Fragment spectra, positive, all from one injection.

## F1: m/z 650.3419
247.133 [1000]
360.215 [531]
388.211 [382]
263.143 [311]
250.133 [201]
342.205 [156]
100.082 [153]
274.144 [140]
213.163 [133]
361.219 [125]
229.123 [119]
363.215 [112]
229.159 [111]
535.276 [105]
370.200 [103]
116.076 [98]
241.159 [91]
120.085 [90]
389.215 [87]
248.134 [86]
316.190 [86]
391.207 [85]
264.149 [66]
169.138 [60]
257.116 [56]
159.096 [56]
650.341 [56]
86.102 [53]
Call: Likely formula C31H47N5O10 ([M+H]+, ion C31H48N5O10+). Class: Carboxylic acids and derivatives. Estimated probability 0.79. Observed at 3.9 min.
Peak formulas, by exact mass: 213.163 C16H21+; 229.123 C15H17O2+; 229.159 C16H21O+; 241.159 C17H21O+; 247.133 C15H19O3+; 263.143 C19H19O+; 274.144 C16H20NO3+; 535.276 C26H39N4O8+; 650.341 precursor

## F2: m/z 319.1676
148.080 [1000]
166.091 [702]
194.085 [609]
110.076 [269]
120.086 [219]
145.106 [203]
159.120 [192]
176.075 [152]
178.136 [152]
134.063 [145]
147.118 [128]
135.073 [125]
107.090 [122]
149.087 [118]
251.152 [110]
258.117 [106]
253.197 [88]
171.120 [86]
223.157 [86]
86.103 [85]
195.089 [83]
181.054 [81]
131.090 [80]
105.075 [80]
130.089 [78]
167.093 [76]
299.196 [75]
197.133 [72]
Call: Composition C17H23N2O4+; not identified further. A better scan would help confirm this. Much of the strong signal is not assigned to this ion. Observed at 4.1 min.

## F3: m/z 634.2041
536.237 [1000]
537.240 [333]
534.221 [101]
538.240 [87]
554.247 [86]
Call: Tentative formulas, best first: C23H42NO15P2+ 0.10. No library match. Observed at 4.2 min.

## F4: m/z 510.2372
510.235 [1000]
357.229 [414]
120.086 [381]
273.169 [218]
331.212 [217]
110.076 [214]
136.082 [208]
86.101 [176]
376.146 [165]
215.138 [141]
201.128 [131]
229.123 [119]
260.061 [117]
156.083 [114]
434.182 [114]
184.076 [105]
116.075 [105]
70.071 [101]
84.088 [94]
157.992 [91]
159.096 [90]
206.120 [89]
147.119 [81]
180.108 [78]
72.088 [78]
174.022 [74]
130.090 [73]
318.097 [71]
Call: Tentative composition C26H37KN3O5+. Another ion of the same compound would help confirm this. Estimated probability 0.71. Observed at 3.9 min.
Peak formulas, by exact mass: 147.119 C11H15+; 184.076 C12H10NO+; 201.128 C14H17O+; 206.120 C12H16NO2+; 215.138 C10H19N2O3+; 260.061 C14H11KN3+; 273.169 C14H25O5+; 357.229 C20H34KN2O+; 434.182 C23H29KN3O3+ (C3H8O2 lost); 510.235 precursor

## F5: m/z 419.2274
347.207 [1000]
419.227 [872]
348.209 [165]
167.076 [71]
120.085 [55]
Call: Likely formula C18H36O9 ([M+Na]+, ion C18H36NaO9+). Class: Carboxylic acids and derivatives. Estimated probability 0.86. Observed at 4.1 min.
Structure candidates for C18H36O9 [M+Na]+, most likely first: 0.06 CCCOCCOCCOCCOCCOCCOCCOCCC(=O)O; 0.04 O=C(O)CCOCCCOCCCOCCCOCCCOCC(O)CO (in silico); 0.04 CC(C)OCCOCCOCCOCCOCCOCCOCCC(=O)O; 0.03 COCCOCCOCCOCCOCCCOCCCOCCC(=O)O (in silico); 0.83 not listed

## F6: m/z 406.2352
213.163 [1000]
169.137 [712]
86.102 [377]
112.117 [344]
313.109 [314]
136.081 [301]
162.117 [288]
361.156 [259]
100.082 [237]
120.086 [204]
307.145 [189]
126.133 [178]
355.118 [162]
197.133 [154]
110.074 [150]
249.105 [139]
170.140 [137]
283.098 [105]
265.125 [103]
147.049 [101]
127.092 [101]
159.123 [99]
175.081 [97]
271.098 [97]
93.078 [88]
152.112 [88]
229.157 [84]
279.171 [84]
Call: Tentative composition C21H32N3O5+. A better scan would help confirm this. Much of the strong signal is not assigned to this ion. Observed at 4.1 min.

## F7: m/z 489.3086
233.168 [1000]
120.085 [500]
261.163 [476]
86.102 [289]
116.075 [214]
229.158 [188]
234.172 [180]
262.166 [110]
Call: Composition C26H41N4O5+; not identified further. Much of the strong signal is not assigned to this ion. Observed at 4.1 min.

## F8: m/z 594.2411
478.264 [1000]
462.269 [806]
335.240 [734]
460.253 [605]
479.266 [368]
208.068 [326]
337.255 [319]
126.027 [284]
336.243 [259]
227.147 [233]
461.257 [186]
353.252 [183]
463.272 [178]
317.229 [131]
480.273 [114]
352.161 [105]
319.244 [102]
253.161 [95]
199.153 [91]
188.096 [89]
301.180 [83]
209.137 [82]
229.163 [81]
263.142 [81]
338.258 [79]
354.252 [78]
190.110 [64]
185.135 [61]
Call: Tentative composition C26H44NO10S2+. Class: Steroids and steroid derivatives. Estimated probability 0.64. Observed at 4.1 min.
Structure candidates for C26H43NO10S2 [M+H]+, most likely first: 0.30 CC(CCC(=O)NCCS(=O)(=O)O)C1CCC2C3C(O)C=C4CC(OS(=O)(=O)O)CCC4(C)C3CC(O)C12C; 0.70 not listed
Peak formulas, by exact mass: 185.135 C11H21S+; 190.110 C8H16NO4+; 199.153 C12H23S+; 209.137 C13H21S+; 227.147 C13H23OS+; 229.163 C13H25OS+; 263.142 C19H19O+; 301.180 C19H25O3+

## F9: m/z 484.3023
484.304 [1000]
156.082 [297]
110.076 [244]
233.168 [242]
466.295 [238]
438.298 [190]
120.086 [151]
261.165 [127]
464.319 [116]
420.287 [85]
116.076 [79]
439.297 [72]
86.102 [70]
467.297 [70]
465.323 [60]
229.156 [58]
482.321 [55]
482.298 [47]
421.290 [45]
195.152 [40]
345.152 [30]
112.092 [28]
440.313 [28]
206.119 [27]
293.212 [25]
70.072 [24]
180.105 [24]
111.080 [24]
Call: Mass differences fit H2O to 466.295, CH2O2 to 438.298, CH2O2 + H2O to 420.287. No confident formula. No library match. Observed at 4.1 min.

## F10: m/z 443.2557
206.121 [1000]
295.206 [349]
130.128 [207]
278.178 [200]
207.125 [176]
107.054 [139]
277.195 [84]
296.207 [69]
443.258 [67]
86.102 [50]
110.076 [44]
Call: Tentative composition C25H35N2O5+. A better scan would help confirm this. Much of the strong signal is not assigned to this ion. Observed at 3.9 min.

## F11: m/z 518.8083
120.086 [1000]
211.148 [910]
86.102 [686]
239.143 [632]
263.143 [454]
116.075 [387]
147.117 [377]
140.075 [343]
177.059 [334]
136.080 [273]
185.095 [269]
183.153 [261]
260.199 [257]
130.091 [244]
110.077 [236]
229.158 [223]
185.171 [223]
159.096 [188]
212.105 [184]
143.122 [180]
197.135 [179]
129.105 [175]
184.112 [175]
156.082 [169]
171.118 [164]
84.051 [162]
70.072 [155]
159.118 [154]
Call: No confident formula. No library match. Observed at 3.8 min.

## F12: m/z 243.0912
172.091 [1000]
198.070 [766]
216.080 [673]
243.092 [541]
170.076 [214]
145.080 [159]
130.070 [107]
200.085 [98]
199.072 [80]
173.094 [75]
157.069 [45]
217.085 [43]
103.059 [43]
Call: Mass differences fit HCN to 216.080, CH3NO to 198.070. Tentative formulas, best first: C9H15N4O2S+ 0.58. The first would be C9H14N4O2S as [M+H]+. Under C9H15N4O2S+: assigned ions: 216.080 C8H14N3O2S+, 200.085 C8H14N3OS+, 198.070 C8H12N3OS+, 172.091 C7H14N3S+, 170.076 C7H12N3S+, 145.080 C6H13N2S+, 130.070 C6H12NS+, 103.059 C5H11S+. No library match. Observed at 3.8 min.

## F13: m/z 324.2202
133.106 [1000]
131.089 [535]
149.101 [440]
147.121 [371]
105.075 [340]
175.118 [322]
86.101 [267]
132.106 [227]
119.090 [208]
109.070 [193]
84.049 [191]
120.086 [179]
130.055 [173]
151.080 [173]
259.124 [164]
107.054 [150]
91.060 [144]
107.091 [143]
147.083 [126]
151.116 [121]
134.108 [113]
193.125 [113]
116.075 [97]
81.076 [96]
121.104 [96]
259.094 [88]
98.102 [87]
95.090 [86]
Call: Tentative composition C18H30NO4+. A better scan would help confirm this. Much of the strong signal is not assigned to this ion. Observed at 3.9 min.

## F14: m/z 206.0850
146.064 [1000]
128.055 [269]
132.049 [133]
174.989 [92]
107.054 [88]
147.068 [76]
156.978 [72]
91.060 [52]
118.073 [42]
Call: Mass differences fit C2H4O2 to 146.064. Tentative formulas, best first: C8H16NO3S+ 0.76. The first would be C8H15NO3S as [M+H]+. Under C8H16NO3S+: peaks explained: 146.064 C6H12NOS+, 132.049 C5H10NOS+, 128.055 C6H10NS+, 107.054 C4H11OS+. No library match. Observed at 3.8 min.

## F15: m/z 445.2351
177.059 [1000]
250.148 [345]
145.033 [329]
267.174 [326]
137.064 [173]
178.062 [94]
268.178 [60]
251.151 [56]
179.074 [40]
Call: Likely JBIR-94, COc1cc(CCC(=O)NCCCCNC(=O)CCc2ccc(O)c(OC)c2)ccc1O (C24H32N2O6, [M+H]+). Estimated probability 0.74. Observed at 4.2 min.
Structure candidates for C24H32N2O6 [M+H]+, most likely first: 0.74 JBIR-94, COc1cc(CCC(=O)NCCCCNC(=O)CCc2ccc(O)c(OC)c2)ccc1O; 0.26 not listed

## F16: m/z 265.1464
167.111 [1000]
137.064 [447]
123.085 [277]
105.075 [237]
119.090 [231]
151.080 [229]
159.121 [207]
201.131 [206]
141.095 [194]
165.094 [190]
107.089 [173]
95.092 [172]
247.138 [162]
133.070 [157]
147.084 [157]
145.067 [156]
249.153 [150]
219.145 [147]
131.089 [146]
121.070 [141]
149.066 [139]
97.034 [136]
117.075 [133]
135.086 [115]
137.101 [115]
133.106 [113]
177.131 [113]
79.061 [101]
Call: Mass differences fit CH2O2 + H2O to 201.131, C6H10O4 to 119.090. No confident formula. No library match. Observed at 4.0 min.

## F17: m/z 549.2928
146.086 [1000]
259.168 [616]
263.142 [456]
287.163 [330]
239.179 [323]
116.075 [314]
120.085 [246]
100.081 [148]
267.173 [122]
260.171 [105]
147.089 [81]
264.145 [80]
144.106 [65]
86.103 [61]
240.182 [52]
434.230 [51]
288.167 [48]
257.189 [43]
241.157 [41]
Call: Tentative composition C27H41N4O8+. Estimated probability 0.63. Observed at 3.8 min.
Peak formulas, by exact mass: 434.230 C22H32N3O6+

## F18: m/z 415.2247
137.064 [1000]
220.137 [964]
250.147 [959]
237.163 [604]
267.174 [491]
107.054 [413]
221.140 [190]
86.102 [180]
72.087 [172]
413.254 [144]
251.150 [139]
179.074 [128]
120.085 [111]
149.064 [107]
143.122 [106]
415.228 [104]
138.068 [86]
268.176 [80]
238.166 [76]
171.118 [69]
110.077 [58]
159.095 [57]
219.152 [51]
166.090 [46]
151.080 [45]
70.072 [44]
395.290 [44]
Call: Tentative composition C23H31N2O5+. A better scan would help confirm this. Much of the strong signal is not assigned to this ion. Observed at 3.9 min.

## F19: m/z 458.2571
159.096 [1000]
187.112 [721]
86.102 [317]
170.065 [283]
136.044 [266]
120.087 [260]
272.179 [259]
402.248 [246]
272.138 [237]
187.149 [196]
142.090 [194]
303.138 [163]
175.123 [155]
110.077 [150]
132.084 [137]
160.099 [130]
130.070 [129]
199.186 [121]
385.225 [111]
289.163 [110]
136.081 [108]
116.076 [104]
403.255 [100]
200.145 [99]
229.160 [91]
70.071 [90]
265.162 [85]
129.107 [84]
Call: No confident formula. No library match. Observed at 3.9 min.

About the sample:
Source: Mus musculus
MS platform: impact
Study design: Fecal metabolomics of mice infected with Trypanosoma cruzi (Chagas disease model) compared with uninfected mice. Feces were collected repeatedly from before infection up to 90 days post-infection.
Sample metadata: treatment: uninfected control; time: day 64 post-infection; latitude and longitude as deposited: 32.84 N, 117.26 W; method: LC-MS C18 positive ESI, maXis Impact; extract: 50% methanol; material: feces; infection phase: post; health: healthy
